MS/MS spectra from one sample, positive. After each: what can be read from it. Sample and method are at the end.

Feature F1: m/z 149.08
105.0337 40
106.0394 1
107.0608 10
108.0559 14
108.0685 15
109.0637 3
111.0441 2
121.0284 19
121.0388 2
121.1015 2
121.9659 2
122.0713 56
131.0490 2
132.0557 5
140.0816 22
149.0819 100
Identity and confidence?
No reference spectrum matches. No confident formula. tR 10.8 min.

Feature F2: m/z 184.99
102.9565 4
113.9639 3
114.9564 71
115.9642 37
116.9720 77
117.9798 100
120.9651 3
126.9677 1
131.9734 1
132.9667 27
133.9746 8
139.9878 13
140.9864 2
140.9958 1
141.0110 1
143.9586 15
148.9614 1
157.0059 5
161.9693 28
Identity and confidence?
Likely inorganic or metal-containing ion. tR 10.9 min.

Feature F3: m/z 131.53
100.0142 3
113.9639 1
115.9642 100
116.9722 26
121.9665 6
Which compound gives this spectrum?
Likely inorganic or metal-containing ion. tR 10.9 min.

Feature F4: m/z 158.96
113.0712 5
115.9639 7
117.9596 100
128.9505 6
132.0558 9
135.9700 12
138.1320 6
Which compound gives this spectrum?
Likely inorganic or metal-containing ion. tR 10.7 min.

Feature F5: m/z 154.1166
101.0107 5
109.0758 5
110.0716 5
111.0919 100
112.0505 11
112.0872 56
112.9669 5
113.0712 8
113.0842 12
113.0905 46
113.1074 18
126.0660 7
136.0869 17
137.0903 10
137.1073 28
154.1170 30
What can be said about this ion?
The ion is C7H13N4+. The selected precursor is its M+1 isotope peak. tR 10.7 min.

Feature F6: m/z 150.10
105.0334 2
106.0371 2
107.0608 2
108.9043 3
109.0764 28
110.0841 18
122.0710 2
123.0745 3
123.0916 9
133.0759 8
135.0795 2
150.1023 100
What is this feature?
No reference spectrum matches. No confident formula. tR 10.8 min.

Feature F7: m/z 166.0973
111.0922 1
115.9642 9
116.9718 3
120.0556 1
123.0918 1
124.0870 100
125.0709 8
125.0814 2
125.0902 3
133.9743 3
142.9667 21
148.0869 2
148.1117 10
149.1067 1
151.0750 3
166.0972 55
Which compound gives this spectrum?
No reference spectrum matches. No confident formula. Low-mass fragments fit 125.0709 C6H9N2O+, 124.0870 C6H10N3+. tR 10.9 min.

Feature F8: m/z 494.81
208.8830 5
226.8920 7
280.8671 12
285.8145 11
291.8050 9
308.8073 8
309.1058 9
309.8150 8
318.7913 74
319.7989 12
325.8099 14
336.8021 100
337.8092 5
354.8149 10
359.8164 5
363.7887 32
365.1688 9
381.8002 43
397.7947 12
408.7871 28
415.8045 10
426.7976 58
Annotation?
Likely inorganic or metal-containing ion. tR 10.6 min.

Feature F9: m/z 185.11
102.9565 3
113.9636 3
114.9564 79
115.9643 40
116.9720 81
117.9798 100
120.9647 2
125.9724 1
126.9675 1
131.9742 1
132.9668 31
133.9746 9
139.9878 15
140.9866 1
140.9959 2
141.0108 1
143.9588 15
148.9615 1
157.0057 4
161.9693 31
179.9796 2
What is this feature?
Likely inorganic or metal-containing ion. tR 10.9 min.

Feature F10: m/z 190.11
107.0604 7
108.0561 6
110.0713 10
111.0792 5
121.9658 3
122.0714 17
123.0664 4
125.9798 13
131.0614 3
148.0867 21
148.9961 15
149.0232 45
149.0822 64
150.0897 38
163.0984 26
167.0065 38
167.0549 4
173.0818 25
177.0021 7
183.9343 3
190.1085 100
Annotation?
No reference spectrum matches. No confident formula. Low-mass fragments fit 173.0818 C9H9N4+, 149.0822 C7H9N4+, 148.0867 C8H10N3+, 123.0664 C5H7N4+, 122.0714 C6H8N3+, 110.0713 C5H8N3+, 107.0604 C6H7N2+. Commonly read as 110.0713 (histidine immonium), though other structures fit. tR 10.5 min.

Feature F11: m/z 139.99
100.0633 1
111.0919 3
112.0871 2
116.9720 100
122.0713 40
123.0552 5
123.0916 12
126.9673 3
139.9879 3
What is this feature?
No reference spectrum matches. No confident formula. tR 10.6 min.

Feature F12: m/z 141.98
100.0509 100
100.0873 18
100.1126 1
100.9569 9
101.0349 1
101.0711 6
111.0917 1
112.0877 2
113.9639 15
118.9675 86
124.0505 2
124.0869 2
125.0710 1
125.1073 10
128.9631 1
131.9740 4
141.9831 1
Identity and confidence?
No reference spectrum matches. No confident formula. tR 10.8 min.

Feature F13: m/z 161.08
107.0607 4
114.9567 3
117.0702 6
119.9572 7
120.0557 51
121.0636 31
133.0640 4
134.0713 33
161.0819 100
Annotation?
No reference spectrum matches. No confident formula. Low-mass fragments fit 107.0607 C6H7N2+. tR 10.8 min.

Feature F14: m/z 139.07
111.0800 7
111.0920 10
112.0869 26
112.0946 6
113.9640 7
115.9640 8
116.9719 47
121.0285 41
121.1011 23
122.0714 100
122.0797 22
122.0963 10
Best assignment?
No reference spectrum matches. No confident formula. tR 10.6 min.

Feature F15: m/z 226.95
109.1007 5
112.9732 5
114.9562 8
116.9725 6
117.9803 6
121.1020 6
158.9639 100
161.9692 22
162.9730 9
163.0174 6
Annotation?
Likely inorganic or metal-containing ion. tR 10.5 min.

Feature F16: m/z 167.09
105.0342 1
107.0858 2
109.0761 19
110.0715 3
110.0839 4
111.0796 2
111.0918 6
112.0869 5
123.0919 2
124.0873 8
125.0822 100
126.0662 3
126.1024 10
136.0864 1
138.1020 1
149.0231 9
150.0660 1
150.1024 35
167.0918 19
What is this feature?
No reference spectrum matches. No confident formula. Low-mass fragments fit 125.0822 C5H9N4+, 112.0869 C5H10N3+. tR 10.7 min.

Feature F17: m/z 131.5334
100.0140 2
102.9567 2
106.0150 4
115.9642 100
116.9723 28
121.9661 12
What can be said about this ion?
Likely inorganic or metal-containing ion. tR 10.7 min.

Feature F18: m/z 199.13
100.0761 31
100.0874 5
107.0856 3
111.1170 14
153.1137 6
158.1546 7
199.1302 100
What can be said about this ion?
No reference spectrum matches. No confident formula. Low-mass fragments fit 153.1137 C7H13N4+. tR 10.6 min.

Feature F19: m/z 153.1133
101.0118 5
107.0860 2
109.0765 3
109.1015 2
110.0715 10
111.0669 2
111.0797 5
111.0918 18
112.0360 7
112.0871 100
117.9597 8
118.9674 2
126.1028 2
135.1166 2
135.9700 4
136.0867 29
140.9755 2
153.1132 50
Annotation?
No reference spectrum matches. No confident formula. Low-mass fragments fit 136.0867 C7H10N3+, 112.0871 C5H10N3+, 111.0918 C6H11N2+, 110.0715 C5H8N3+. tR 10.6 min.

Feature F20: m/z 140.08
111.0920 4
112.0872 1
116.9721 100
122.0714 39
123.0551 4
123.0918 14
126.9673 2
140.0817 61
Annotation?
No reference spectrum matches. No confident formula. Low-mass fragments fit 122.0714 C6H8N3+. tR 10.8 min.

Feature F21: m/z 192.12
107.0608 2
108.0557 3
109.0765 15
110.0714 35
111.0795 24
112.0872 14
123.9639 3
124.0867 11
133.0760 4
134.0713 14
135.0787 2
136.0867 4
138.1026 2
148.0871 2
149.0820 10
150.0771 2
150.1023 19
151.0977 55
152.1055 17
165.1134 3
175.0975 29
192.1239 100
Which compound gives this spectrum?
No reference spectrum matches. No confident formula. Low-mass fragments fit 124.0867 C6H10N3+. tR 10.8 min.

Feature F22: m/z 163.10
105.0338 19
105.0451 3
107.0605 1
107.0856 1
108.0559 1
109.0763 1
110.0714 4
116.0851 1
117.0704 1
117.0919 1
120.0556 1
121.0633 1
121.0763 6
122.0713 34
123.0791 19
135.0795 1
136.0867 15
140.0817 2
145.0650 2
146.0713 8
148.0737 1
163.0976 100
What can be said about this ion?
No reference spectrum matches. No confident formula. Low-mass fragments fit 121.0763 C7H9N2+, 105.0451 C6H5N2+. tR 10.8 min.

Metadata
Listed for the study as a whole: Homo sapiens, Felis catus
Mass spectrometer: qExactive
Extract: 70% methanol swab extract
Method: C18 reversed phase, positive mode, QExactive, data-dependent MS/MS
Data set: Fermentation Festival Samples GNPS
Repository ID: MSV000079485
